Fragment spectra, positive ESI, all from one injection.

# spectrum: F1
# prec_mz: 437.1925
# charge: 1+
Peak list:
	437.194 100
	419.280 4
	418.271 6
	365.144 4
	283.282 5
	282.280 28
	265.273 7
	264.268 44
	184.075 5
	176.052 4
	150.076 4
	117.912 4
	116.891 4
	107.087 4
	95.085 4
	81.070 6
Best ion formula, uncertain: C24H30NaO6+. Elutes at 5.9 min.

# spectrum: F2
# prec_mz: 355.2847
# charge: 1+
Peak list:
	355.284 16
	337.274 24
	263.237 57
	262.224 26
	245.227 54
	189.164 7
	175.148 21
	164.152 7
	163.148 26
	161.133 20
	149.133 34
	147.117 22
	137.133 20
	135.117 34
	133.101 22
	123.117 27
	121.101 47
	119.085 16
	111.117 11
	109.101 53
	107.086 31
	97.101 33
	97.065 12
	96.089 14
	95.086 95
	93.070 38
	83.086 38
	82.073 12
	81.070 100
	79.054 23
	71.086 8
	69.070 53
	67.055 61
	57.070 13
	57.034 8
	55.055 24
C21H39O4+; most likely C21H38O4 as [M+H]+. No structure assigned. Elutes at 5.9 min.

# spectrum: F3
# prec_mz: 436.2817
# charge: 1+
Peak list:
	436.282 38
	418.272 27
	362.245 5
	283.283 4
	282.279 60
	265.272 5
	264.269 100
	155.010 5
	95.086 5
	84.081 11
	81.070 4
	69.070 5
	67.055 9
Tentatively the lipid LPE O-16:2 (C21H42NO6P, [M+H]+). Elutes at 5.9 min.

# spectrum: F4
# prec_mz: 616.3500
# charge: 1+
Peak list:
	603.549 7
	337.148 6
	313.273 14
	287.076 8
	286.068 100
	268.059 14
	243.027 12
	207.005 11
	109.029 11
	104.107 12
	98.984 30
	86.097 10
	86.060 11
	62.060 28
Fragments with one fitting formula: 109.029 C6H5O2+, 104.107 C5H14NO+, 86.097 C5H12N+, 86.060 C4H8NO+, 62.060 C2H8NO+. Elutes at 5.9 min.

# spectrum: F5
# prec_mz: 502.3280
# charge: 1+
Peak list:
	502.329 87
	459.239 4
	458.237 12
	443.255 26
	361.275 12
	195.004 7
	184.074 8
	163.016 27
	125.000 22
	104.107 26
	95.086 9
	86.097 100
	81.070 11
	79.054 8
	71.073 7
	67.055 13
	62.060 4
Best ion formula, uncertain: C26H49NO6P+. Elutes at 5.9 min.

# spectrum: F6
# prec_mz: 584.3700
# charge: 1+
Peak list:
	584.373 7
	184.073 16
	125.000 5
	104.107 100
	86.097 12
Main product ions: 184.073 C5H15NO4P+, 104.107 C5H14NO+, 86.097 C5H12N+. Best ion formula, uncertain: C31H55NO7P+. Elutes at 5.9 min.

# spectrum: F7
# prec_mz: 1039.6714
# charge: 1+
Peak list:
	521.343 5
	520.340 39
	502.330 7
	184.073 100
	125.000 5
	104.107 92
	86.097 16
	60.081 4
Fragment formulas: 184.073 C5H15NO4P+, 125.000 C2H6O4P+, 104.107 C5H14NO+, 86.097 C5H12N+. Best ion formula, uncertain: C52H101N2O14P2+. Elutes at 6.0 min.

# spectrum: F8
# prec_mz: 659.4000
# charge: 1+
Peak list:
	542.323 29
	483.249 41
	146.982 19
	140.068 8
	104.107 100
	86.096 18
Fragments with one fitting formula: 104.107 C5H14NO+, 86.096 C5H12N+. Elutes at 6.0 min.

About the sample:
Sample origin: Mus musculus
Mass spectrometer: Q Exactive
Run details: material: stomach; method: reverse phase C18, positive ESI, Q Exactive; extract: methanol-water (1:1)
Dataset: ABX 3D Mouse Plates 1-16
